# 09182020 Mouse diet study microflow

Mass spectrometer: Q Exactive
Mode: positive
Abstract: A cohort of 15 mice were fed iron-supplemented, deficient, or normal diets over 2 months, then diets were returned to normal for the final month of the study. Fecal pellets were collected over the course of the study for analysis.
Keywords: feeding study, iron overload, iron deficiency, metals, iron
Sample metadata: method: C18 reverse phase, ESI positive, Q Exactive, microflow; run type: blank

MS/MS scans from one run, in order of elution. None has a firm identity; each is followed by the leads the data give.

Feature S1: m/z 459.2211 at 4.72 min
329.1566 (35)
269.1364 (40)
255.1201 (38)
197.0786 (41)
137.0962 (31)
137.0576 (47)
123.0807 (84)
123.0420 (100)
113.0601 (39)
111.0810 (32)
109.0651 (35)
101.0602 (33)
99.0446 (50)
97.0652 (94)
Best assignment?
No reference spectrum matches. Ranked ion formulas (unconfirmed): C20H36NaO10+ (score 0.09, explains 91%). By mass alone: 113.0601 C6H9O2+, 111.0810 C7H11O+, 109.0651 C7H9O+, 101.0602 C5H9O2+, 99.0446 C5H7O2+, 97.0652 C6H9O+.

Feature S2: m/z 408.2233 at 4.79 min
169.0855 (15) (C9H13O3+)
137.0963 (23)
131.0704 (17) (C6H11O3+)
125.0601 (12) (C7H9O2+)
123.0807 (35)
115.0758 (32) (C6H11O2+)
113.0601 (39) (C6H9O2+)
111.0808 (19) (C7H11O+)
111.0444 (12) (C6H7O2+)
109.0652 (33) (C7H9O+)
101.0603 (35) (C5H9O2+)
99.0446 (40) (C5H7O2+)
97.0653 (100) (C6H9O+)
95.0861 (21) (C7H11+)
Identity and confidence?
Best ion formula, uncertain: C18H34NO9+.

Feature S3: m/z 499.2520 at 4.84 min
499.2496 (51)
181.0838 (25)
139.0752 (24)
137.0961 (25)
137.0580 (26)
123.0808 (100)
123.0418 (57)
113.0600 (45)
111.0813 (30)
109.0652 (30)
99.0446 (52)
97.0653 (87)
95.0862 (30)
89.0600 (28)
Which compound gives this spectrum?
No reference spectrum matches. Ranked ion formulas (unconfirmed): C23H40NaO10+ (score 0.28, explains 100%). By mass alone: 113.0600 C6H9O2+, 111.0813 C7H11O+, 109.0652 C7H9O+, 99.0446 C5H7O2+, 97.0653 C6H9O+, 95.0862 C7H11+, 89.0600 C4H9O2+.

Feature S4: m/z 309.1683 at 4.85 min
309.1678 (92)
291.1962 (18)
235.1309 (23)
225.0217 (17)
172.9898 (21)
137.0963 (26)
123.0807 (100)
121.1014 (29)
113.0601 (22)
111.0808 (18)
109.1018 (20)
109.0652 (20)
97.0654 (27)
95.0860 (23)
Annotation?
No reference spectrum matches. Ranked ion formulas (unconfirmed): C17H25O5+ (score 0.32, explains 64%). By mass alone: 113.0601 C6H9O2+, 111.0808 C7H11O+, 109.1018 C8H13+, 109.0652 C7H9O+, 97.0654 C6H9O+, 95.0860 C7H11+.

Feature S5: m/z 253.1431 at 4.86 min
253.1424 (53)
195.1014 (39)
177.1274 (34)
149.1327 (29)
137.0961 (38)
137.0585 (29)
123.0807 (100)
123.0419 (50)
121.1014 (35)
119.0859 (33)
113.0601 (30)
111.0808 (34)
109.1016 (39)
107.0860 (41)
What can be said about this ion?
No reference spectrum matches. Formula: undetermined. Precursor loses C6H10O4 to 107.0860. By mass alone: 149.1327 C11H17+, 119.0859 C9H11+, 113.0601 C6H9O2+, 111.0808 C7H11O+, 109.1016 C8H13+, 107.0860 C8H11+.

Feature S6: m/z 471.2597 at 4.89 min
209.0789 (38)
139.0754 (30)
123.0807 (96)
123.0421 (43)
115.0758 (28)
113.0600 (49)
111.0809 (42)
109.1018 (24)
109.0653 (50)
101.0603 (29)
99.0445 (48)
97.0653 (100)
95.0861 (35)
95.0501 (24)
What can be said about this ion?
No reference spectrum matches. Formula: undetermined. By mass alone: 115.0758 C6H11O2+, 113.0600 C6H9O2+, 111.0809 C7H11O+, 109.1018 C8H13+, 109.0653 C7H9O+, 101.0603 C5H9O2+, 99.0445 C5H7O2+, 97.0653 C6H9O+, 95.0861 C7H11+, 95.0501 C6H7O+.

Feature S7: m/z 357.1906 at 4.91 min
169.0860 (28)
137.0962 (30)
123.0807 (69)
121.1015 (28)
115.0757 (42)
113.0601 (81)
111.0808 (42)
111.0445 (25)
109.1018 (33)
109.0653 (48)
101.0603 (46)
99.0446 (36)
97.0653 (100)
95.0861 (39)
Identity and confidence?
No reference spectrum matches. Ranked ion formulas (unconfirmed): C18H29O7+ (score 0.88, explains 96%). The first would be C18H28O7 as [M+H]+. Assuming C18H29O7+: peaks explained: 169.0860 C9H13O3+, 115.0757 C6H11O2+, 113.0601 C6H9O2+, 111.0808 C7H11O+, 111.0445 C6H7O2+, 109.1018 C8H13+, 109.0653 C7H9O+, 101.0603 C5H9O2+, 99.0446 C5H7O2+, 97.0653 C6H9O+, 95.0861 C7H11+.

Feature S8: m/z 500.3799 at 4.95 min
483.3528 (10) (C24H51O9+)
291.2171 (6)
233.1743 (19)
175.1331 (37) (C9H19O3+)
133.0863 (5) (C6H13O3+)
123.0807 (14)
117.0914 (100) (C6H13O2+)
115.0757 (12) (C6H11O2+)
113.0602 (5) (C6H9O2+)
111.0810 (5) (C7H11O+)
99.0810 (6) (C6H11O+)
99.0447 (7) (C5H7O2+)
97.0652 (17) (C6H9O+)
89.0604 (6) (C4H9O2+)
What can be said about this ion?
Likely PPG (8), CC(O)COC(C)COC(C)COC(C)COC(C)COC(C)COC(C)COC(C)CO (C24H50O9, [M+NH4]+).
Ranked candidates for C24H50O9 [M+NH4]+: PPG (8), CC(O)COC(C)COC(C)COC(C)COC(C)COC(C)COC(C)COC(C)CO (0.73); OCCCOCCCOCCCOCCCOCCCOCCCOCCCOCCCO (0.05); CC(O)COC(C)COC(C)COC(C)COCC(C)OCC(C)OCC(C)OCC(C)O (0.04); not listed (0.18)

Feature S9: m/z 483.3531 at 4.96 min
237.1096 (13)
181.0840 (13)
175.1331 (26) (C9H19O3+)
139.0754 (12) (C8H11O2+)
123.0808 (49)
123.0420 (20)
121.1014 (13)
117.0914 (100) (C6H13O2+)
115.0757 (20) (C6H11O2+)
113.0601 (13) (C6H9O2+)
111.0808 (15) (C7H11O+)
109.0650 (14) (C7H9O+)
99.0446 (15) (C5H7O2+)
97.0653 (33) (C6H9O+)
Which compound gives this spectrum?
Likely PPG (8), CC(O)COC(C)COC(C)COC(C)COC(C)COC(C)COC(C)COC(C)CO (C24H50O9, [M+H]+).
Ranked candidates for C24H50O9 [M+H]+: PPG (8), CC(O)COC(C)COC(C)COC(C)COC(C)COC(C)COC(C)COC(C)CO (0.79); not listed (0.21)

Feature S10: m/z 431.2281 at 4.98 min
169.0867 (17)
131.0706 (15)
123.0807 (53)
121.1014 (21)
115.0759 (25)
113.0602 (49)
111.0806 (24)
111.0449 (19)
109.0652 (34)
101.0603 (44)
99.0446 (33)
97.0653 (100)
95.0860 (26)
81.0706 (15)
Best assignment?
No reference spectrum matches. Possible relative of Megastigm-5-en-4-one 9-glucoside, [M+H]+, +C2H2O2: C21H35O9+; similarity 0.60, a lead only. Ranked ion formulas (unconfirmed): C21H35O9+ (score 0.87, explains 96%). Assuming C21H35O9+: main product ions: 169.0867 C9H13O3+, 131.0706 C6H11O3+, 115.0759 C6H11O2+, 113.0602 C6H9O2+, 111.0806 C7H11O+, 111.0449 C6H7O2+, 109.0652 C7H9O+, 101.0603 C5H9O2+, 99.0446 C5H7O2+, 97.0653 C6H9O+, 95.0860 C7H11+, 81.0706 C6H9+.

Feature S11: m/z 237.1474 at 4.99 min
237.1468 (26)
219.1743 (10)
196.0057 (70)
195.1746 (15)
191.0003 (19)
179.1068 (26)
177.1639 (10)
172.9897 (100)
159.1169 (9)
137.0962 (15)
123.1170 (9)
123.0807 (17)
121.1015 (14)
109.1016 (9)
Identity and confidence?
Ion C14H21O3+, likely [M+H]+ of C14H20O3; structure open. Much of the strong signal is not assigned to this ion.

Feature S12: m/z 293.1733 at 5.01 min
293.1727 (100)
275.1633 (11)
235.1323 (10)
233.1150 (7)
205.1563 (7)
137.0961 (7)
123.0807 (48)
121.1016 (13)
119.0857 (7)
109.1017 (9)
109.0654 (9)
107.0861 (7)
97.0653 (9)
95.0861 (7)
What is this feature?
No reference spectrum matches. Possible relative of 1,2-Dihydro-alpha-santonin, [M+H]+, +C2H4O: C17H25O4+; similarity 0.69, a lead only. Formula: undetermined. Precursor loses H2O to 275.1633. By mass alone: 119.0857 C9H11+, 109.1017 C8H13+, 109.0654 C7H9O+, 107.0861 C8H11+, 97.0653 C6H9O+, 95.0861 C7H11+.

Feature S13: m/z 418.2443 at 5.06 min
418.2411 (27) (C20H36NO8+ (precursor))
169.0859 (24) (C9H13O3+)
137.0962 (34)
123.0807 (75)
121.1016 (34)
115.0757 (30) (C6H11O2+)
113.0602 (48) (C6H9O2+)
111.0809 (31) (C7H11O+)
109.1016 (21) (C8H13+)
109.0652 (33) (C7H9O+)
101.0602 (22) (C5H9O2+)
99.0445 (48) (C5H7O2+)
97.0653 (100) (C6H9O+)
95.0860 (43) (C7H11+)
Best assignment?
Best ion formula, uncertain: C20H36NO8+.

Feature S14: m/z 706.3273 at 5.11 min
362.1830 (17) (C16H28NO8+)
345.1545 (48) (C16H25O8+)
259.1176 (15) (C12H19O6+)
177.1124 (16) (C8H17O4+)
155.0704 (52) (C8H11O3+)
133.0861 (55) (C6H13O3+)
124.0811 (13)
123.0808 (9)
113.0599 (7) (C6H9O2+)
102.0680 (21)
97.0653 (13) (C6H9O+)
89.0603 (100) (C4H9O2+)
87.0447 (40) (C4H7O2+)
80.0552 (18)
Identity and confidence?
Best ion formula, uncertain: C32H52NO16+.

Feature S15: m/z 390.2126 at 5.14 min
390.2121 (100) (C18H32NO8+ (precursor))
260.1860 (18) (C13H26NO4+)
155.0701 (22) (C8H11O3+)
137.0961 (21)
125.0599 (17) (C7H9O2+)
123.0805 (49)
121.1015 (24)
113.0601 (37) (C6H9O2+)
111.0809 (25) (C7H11O+)
109.1014 (24) (C8H13+)
101.0602 (22) (C5H9O2+)
99.0445 (39) (C5H7O2+)
97.0654 (74) (C6H9O+)
95.0861 (22) (C7H11+)
What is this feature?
Best ion formula, uncertain: C18H32NO8+.

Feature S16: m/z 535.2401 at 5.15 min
259.1177 (20) (C12H19O6+)
191.0917 (12) (C8H15O5+)
173.0810 (25) (C8H13O4+)
155.0704 (100) (C8H11O3+)
133.0864 (8) (C6H13O3+)
123.0808 (26)
115.0757 (11) (C6H11O2+)
113.0602 (10) (C6H9O2+)
101.0604 (8) (C5H9O2+)
99.0445 (16) (C5H7O2+)
97.0653 (31) (C6H9O+)
95.0863 (11) (C7H11+)
89.0603 (13) (C4H9O2+)
87.0446 (62) (C4H7O2+)
What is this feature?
Tentatively CC(O)CC(=O)OC(C)CC(=O)OC(C)CC(=O)OC(C)CC(=O)OC(C)CC(=O)OC(C)CC(=O)O (C24H38O13, [M+H]+).
Ranked candidates for C24H38O13 [M+H]+: CC(O)CC(=O)OC(C)CC(=O)OC(C)CC(=O)OC(C)CC(=O)OC(C)CC(=O)OC(C)CC(=O)O (0.69); not listed (0.31)

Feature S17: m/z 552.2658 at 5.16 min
345.1547 (14) (C16H25O8+)
277.1285 (11) (C12H21O7+)
259.1178 (30) (C12H19O6+)
241.1079 (13) (C12H17O5+)
191.0911 (10) (C8H15O5+)
173.0810 (24) (C8H13O4+)
155.0704 (100) (C8H11O3+)
133.0862 (14) (C6H13O3+)
123.0808 (16)
113.0601 (10) (C6H9O2+)
99.0445 (15) (C5H7O2+)
97.0654 (25) (C6H9O+)
89.0602 (25) (C4H9O2+)
87.0447 (41) (C4H7O2+)
Which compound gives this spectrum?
Likely CC(O)CC(=O)OC(C)CC(=O)OC(C)CC(=O)OC(C)CC(=O)OC(C)CC(=O)OC(C)CC(=O)O (C24H38O13, [M+NH4]+).
Ranked candidates for C24H38O13 [M+NH4]+: CC(O)CC(=O)OC(C)CC(=O)OC(C)CC(=O)OC(C)CC(=O)OC(C)CC(=O)OC(C)CC(=O)O (0.71); not listed (0.29)

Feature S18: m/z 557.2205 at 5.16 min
557.2202 (100) (C24H38NaO13+ (precursor))
471.1835 (10) (C20H32NaO11+)
385.1462 (12)
367.1363 (18) (C16H24NaO8+)
299.1105 (19) (C12H20NaO7+)
281.0996 (43) (C12H18NaO6+)
213.0737 (10) (C8H14NaO5+)
195.0630 (24) (C8H12NaO4+)
133.0862 (15) (C6H13O3+)
123.0807 (20)
123.0420 (14)
99.0445 (10) (C5H7O2+)
97.0653 (21) (C6H9O+)
89.0602 (28) (C4H9O2+)
What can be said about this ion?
Best ion formula, uncertain: C24H38NaO13+.

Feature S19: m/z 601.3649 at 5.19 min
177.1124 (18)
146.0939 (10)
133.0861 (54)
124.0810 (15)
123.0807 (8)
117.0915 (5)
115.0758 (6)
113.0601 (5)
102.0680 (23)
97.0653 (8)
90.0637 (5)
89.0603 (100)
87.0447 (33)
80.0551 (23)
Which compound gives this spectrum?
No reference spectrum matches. Formula: undetermined. By mass alone: 133.0861 C6H13O3+, 117.0915 C6H13O2+, 115.0758 C6H11O2+, 97.0653 C6H9O+, 89.0603 C4H9O2+, 87.0447 C4H7O2+.

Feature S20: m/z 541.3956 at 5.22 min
233.1745 (12)
181.0841 (14)
175.1331 (34) (C9H19O3+)
133.0861 (15) (C6H13O3+)
123.0808 (47)
123.0420 (22)
117.0913 (100) (C6H13O2+)
115.0756 (23) (C6H11O2+)
113.0601 (14) (C6H9O2+)
109.0652 (14) (C7H9O+)
99.0445 (17) (C5H7O2+)
97.0654 (38) (C6H9O+)
95.0859 (14) (C7H11+)
89.0603 (23) (C4H9O2+)
Best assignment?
Likely PPG (9), CC(O)COC(C)COC(C)COC(C)COC(C)COC(C)COC(C)COC(C)COC(C)CO (C27H56O10, [M+H]+). Likely class: Organooxygen compounds.
Ranked candidates for C27H56O10 [M+H]+: PPG (9), CC(O)COC(C)COC(C)COC(C)COC(C)COC(C)COC(C)COC(C)COC(C)CO (0.83); not listed (0.17)

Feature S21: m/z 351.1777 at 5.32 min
351.1773 (88) (C17H28NaO6+ (precursor))
293.1731 (17) (C15H26NaO4+)
237.1099 (30) (C11H18NaO4+)
218.0924 (25) (C11H15NaO3+•)
177.0892 (15) (C9H14NaO2+)
137.0964 (19)
123.0807 (100)
123.0420 (46)
121.1014 (24)
111.0808 (15) (C7H11O+)
109.1016 (16) (C8H13+)
99.0445 (16) (C5H7O2+)
97.0653 (28) (C6H9O+)
95.0861 (20) (C7H11+)
Best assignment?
Best ion formula, uncertain: C17H28NaO6+. Another ion of the same compound would help confirm this.

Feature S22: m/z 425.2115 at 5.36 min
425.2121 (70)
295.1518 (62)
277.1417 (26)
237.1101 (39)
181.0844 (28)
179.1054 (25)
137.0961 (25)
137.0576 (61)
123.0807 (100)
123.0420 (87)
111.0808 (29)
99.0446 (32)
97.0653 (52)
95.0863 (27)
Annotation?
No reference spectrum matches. Formula: undetermined. By mass alone: 111.0808 C7H11O+, 99.0446 C5H7O2+, 97.0653 C6H9O+, 95.0863 C7H11+.

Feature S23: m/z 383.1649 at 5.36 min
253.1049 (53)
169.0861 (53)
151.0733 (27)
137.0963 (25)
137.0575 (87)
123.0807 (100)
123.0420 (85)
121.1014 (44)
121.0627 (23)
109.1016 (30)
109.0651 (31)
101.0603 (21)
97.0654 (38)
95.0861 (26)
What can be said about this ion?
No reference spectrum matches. Formula: undetermined. By mass alone: 109.1016 C8H13+, 109.0651 C7H9O+, 101.0603 C5H9O2+, 97.0654 C6H9O+, 95.0861 C7H11+.

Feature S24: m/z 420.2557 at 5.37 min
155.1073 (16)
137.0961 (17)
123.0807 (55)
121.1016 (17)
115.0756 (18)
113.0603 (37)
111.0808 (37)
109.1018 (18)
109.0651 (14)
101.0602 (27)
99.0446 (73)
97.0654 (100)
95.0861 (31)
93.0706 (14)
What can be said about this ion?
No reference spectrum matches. Ranked ion formulas (unconfirmed): C18H39NNaO8+ (score 0.57, explains 100%); C24H38NO3S+ (score 0.43, explains 100%). The first would be C18H39NO8 as [M+Na]+. Assuming C18H39NNaO8+: fragments: 155.1073 C9H15O2+, 115.0756 C6H11O2+, 113.0603 C6H9O2+, 111.0808 C7H11O+, 109.1018 C8H13+, 109.0651 C7H9O+, 101.0602 C5H9O2+, 99.0446 C5H7O2+, 97.0654 C6H9O+, 95.0861 C7H11+, 93.0706 C7H9+.

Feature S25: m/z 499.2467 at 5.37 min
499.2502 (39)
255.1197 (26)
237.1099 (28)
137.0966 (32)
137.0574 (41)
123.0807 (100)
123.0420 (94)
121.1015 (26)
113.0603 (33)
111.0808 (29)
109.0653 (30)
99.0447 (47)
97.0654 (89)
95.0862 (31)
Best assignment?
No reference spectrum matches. Formula: undetermined. By mass alone: 113.0603 C6H9O2+, 111.0808 C7H11O+, 109.0653 C7H9O+, 99.0447 C5H7O2+, 97.0654 C6H9O+, 95.0862 C7H11+.

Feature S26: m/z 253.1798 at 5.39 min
253.1801 (66) (C15H25O3+ (precursor))
235.1693 (66) (C15H23O2+)
217.1589 (91) (C15H21O+)
177.1276 (41) (C12H17O+)
137.0962 (51)
137.0580 (40)
135.0807 (45) (C9H11O+)
125.0965 (40)
123.0807 (92)
123.0420 (100)
121.1015 (48)
109.1017 (58) (C8H13+)
107.0860 (59) (C8H11+)
95.0861 (48) (C7H11+)
Best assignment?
The ion is C15H25O3+.

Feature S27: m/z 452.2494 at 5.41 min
139.0755 (13) (C8H11O2+)
137.0966 (24)
131.0707 (18) (C6H11O3+)
123.0809 (40)
115.0758 (13) (C6H11O2+)
113.0602 (22) (C6H9O2+)
111.0809 (38) (C7H11O+)
109.0654 (14) (C7H9O+)
101.0603 (24) (C5H9O2+)
99.0447 (56) (C5H7O2+)
97.0654 (100) (C6H9O+)
95.0861 (24) (C7H11+)
93.0705 (13) (C7H9+)
85.0655 (17) (C5H9O+)
What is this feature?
Ion C20H38NO10+, likely [M+NH4]+ of C20H34O10; structure open.

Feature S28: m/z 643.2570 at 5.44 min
643.2572 (100) (C28H44NaO15+ (precursor))
557.2203 (5) (C24H38NaO13+)
539.2108 (7) (C24H36NaO12+)
471.1839 (7) (C20H32NaO11+)
453.1735 (13) (C20H30NaO10+)
385.1465 (13)
367.1364 (25) (C16H24NaO8+)
299.1103 (13) (C12H20NaO7+)
281.0996 (48) (C12H18NaO6+)
213.0736 (12) (C8H14NaO5+)
195.0630 (30) (C8H12NaO4+)
123.0807 (5)
111.0809 (3) (C7H11O+)
97.0653 (5) (C6H9O+)
What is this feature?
Likely CC(O)CC(=O)OC(C)CC(=O)OC(C)CC(=O)OC(C)CC(=O)OC(C)CC(=O)OC(C)CC(=O)OC(C)CC(=O)O (C28H44O15, [M+Na]+).
Ranked candidates for C28H44O15 [M+Na]+: CC(O)CC(=O)OC(C)CC(=O)OC(C)CC(=O)OC(C)CC(=O)OC(C)CC(=O)OC(C)CC(=O)OC(C)CC(=O)O (0.78); not listed (0.22)

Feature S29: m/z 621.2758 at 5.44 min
363.1641 (3)
345.1544 (9) (C16H25O8+)
277.1290 (5) (C12H21O7+)
259.1179 (20) (C12H19O6+)
241.1069 (9) (C12H17O5+)
191.0914 (7) (C8H15O5+)
173.0811 (19) (C8H13O4+)
155.0704 (100) (C8H11O3+)
123.0809 (5)
105.0549 (4) (C4H9O3+)
99.0443 (4)
97.0653 (6) (C6H9O+)
87.0447 (35) (C4H7O2+)
Which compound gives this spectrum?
Tentatively CC(O)CC(=O)OC(C)CC(=O)OC(C)CC(=O)OC(C)CC(=O)OC(C)CC(=O)OC(C)CC(=O)OC(C)CC(=O)O (C28H44O15, [M+H]+).
Ranked candidates for C28H44O15 [M+H]+: CC(O)CC(=O)OC(C)CC(=O)OC(C)CC(=O)OC(C)CC(=O)OC(C)CC(=O)OC(C)CC(=O)OC(C)CC(=O)O (0.64); not listed (0.36)
